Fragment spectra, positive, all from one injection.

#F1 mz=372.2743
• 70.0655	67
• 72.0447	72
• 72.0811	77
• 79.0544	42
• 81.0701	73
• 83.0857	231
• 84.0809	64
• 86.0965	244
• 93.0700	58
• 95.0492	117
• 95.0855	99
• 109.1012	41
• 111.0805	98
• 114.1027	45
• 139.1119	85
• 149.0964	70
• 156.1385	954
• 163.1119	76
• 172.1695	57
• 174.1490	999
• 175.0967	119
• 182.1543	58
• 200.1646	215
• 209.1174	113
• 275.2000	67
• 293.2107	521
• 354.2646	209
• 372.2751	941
Ion formula probably C20H38NO5+. A better scan would help confirm this. Elutes at 519 s.
Fragment ions: m/z 70.0655 C4H8N+ | m/z 72.0447 C3H6NO+ | m/z 72.0811 C4H10N+ | m/z 79.0544 C6H7+ | m/z 81.0701 C6H9+ | m/z 83.0857 C6H11+ | m/z 84.0809 C5H10N+ | m/z 86.0965 C5H12N+ | m/z 93.0700 C7H9+ | m/z 95.0492 C6H7O+ | m/z 95.0855 C7H11+ | m/z 109.1012 C8H13+ | m/z 111.0805 C7H11O+ | m/z 139.1119 C9H15O+ | m/z 149.0964 C10H13O+ | m/z 156.1385 C9H18NO+ | m/z 163.1119 C11H15O+ | m/z 172.1695 C10H22NO+ | m/z 174.1490 C9H20NO2+ | m/z 175.0967 C8H15O4+ | m/z 182.1543 C11H20NO+ | m/z 200.1646 C11H22NO2+ | m/z 275.2000 C18H27O2+ (loss of C2H11NO3) | m/z 293.2107 C18H29O3+ (loss of C2H9NO2) | m/z 354.2646 C20H36NO4+ (loss of H2O) | m/z 372.2751 C20H38NO5+ precursor

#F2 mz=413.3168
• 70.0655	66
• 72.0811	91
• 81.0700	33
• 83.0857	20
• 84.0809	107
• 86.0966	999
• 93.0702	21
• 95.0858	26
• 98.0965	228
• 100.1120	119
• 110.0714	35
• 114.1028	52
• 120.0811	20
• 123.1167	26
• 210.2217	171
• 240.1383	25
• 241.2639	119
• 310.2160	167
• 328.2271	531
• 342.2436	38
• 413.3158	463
Ion formula probably C26H41N2O2+. Elutes at 516 s.
Fragment ions: m/z 70.0655 C4H8N+ | m/z 72.0811 C4H10N+ | m/z 84.0809 C5H10N+ | m/z 86.0966 C5H12N+ | m/z 98.0965 C6H12N+ | m/z 100.1120 C6H14N+ | m/z 210.2217 C14H28N+ | m/z 241.2639 C15H33N2+ | m/z 310.2160 C21H28NO+ | m/z 328.2271 C21H30NO2+ (loss of C5H11N) | m/z 413.3158 C26H41N2O2+ precursor

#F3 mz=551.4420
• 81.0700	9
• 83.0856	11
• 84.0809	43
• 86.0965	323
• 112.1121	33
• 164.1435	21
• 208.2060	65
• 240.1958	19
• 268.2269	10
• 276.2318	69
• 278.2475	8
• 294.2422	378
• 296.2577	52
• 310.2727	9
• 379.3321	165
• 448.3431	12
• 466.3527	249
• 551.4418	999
Ion formula probably C32H59N2O5+. Elutes at 518 s.
Fragment ions: m/z 84.0809 C5H10N+ | m/z 86.0965 C5H12N+ | m/z 112.1121 C7H14N+ | m/z 164.1435 C11H18N+ | m/z 208.2060 C14H26N+ | m/z 240.1958 C14H26NO2+ | m/z 276.2318 C18H30NO+ | m/z 294.2422 C18H32NO2+ | m/z 296.2577 C18H34NO2+ | m/z 379.3321 C23H43N2O2+ | m/z 466.3527 C27H48NO5+ (loss of C5H11N) | m/z 551.4418 C32H59N2O5+ precursor

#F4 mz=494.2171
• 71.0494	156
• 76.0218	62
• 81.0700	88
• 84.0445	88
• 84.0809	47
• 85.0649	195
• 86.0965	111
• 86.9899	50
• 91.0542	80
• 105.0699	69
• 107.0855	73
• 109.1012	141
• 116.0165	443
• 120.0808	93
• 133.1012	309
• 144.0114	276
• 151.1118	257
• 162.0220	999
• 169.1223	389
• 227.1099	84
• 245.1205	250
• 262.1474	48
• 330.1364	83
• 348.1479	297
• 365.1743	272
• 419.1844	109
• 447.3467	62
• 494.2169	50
C20H36N3O9S+; most likely C20H35N3O9S as [M+H]+. No structure assigned. Class: Carboxylic acids and derivatives. Elutes at 513 s.
Chance of each structure for C20H35N3O9S [M+H]+: NC(CCC(=O)NC(CSC(CCCCCCCO)CC(=O)O)C(=O)NCC(=O)O)C(=O)O (in silico): 0.18 | not listed: 0.82
Fragment ions: m/z 71.0494 C4H7O+ | m/z 76.0218 C2H6NS+ | m/z 81.0700 C6H9+ | m/z 84.0445 C4H6NO+ | m/z 84.0809 C5H10N+ | m/z 85.0649 C5H9O+ | m/z 86.0965 C5H12N+ | m/z 86.9899 C3H3OS+ | m/z 91.0542 C7H7+ | m/z 105.0699 C8H9+ | m/z 107.0855 C8H11+ | m/z 109.1012 C8H13+ | m/z 116.0165 C4H6NOS+ | m/z 120.0808 C8H10N+ | m/z 133.1012 C10H13+ | m/z 144.0114 C5H6NO2S+ | m/z 151.1118 C10H15O+ | m/z 162.0220 C5H8NO3S+ | m/z 169.1223 C10H17O2+ | m/z 227.1099 C12H19O2S+ | m/z 245.1205 C12H21O3S+ | m/z 262.1474 C12H24NO3S+ | m/z 330.1364 C15H24NO5S+ | m/z 348.1479 C15H26NO6S+ | m/z 365.1743 C15H29N2O6S+ | m/z 419.1844 C18H31N2O7S+ (loss of C2H5NO2) | m/z 494.2169 C20H36N3O9S+ precursor

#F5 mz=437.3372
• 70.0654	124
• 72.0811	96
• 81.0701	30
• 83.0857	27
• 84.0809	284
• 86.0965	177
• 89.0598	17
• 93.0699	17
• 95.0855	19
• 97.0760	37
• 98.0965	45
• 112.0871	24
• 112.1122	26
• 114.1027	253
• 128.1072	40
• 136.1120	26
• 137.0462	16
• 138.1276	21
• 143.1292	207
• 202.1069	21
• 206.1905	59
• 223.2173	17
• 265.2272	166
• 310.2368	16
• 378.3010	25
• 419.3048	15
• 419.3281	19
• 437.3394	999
By mass alone: 143.1292 C6H15N4+, 138.1276 C9H16N+, 136.1120 C9H14N+, 128.1072 C7H14NO+, 114.1027 C5H12N3+, 112.1122 C7H14N+, 112.0871 C5H10N3+, 98.0965 C6H12N+, 97.0760 C5H9N2+, 95.0855 C7H11+, 93.0699 C7H9+, 89.0598 C4H9O2+, 86.0965 C5H12N+, 84.0809 C5H10N+, 83.0857 C6H11+, 81.0701 C6H9+, 72.0811 C4H10N+, 70.0654 C4H8N+. Formula: undetermined. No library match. Elutes at 521 s.

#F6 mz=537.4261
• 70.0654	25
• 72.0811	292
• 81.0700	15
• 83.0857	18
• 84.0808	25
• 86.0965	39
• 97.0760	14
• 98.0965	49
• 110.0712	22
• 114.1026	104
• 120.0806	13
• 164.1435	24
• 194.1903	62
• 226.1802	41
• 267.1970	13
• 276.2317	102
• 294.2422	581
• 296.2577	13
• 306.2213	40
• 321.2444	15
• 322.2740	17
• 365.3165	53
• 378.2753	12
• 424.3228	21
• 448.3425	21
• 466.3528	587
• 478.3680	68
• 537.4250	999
Ion formula probably C31H57N2O5+. Elutes at 516 s.
Fragment ions: m/z 70.0654 C4H8N+ | m/z 72.0811 C4H10N+ | m/z 84.0808 C5H10N+ | m/z 86.0965 C5H12N+ | m/z 98.0965 C6H12N+ | m/z 164.1435 C11H18N+ | m/z 194.1903 C13H24N+ | m/z 226.1802 C13H24NO2+ | m/z 276.2317 C18H30NO+ | m/z 294.2422 C18H32NO2+ | m/z 365.3165 C22H41N2O2+ | m/z 466.3528 C27H48NO5+ (loss of C4H9N) | m/z 537.4250 C31H57N2O5+ precursor

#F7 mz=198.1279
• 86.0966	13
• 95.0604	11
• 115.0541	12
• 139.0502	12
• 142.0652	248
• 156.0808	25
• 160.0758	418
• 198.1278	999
Ion formula C14H16N+; adduct and structure open. Elutes at 522 s.

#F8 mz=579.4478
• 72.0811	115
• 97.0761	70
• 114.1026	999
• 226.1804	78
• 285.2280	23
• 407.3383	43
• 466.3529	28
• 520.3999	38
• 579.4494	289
Ion formula probably C32H59N4O5+. Elutes at 519 s.
Fragment ions: m/z 72.0811 C4H10N+ | m/z 97.0761 C5H9N2+ | m/z 114.1026 C5H12N3+ | m/z 226.1804 C13H24NO2+ | m/z 407.3383 C23H43N4O2+ | m/z 579.4494 C32H59N4O5+ precursor

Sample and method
Organism: Ampelomyces
Instrument: Q Exactive
Preparation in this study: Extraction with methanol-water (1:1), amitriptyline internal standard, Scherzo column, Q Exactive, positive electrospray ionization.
Material: fungal Mycelia
Method: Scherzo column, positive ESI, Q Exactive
Extract: methanol-water (1:1)
Time: 24 h
Dataset: Tomato Endophyte Positive Mode
Tags: Tomato, Endophyte
Accession: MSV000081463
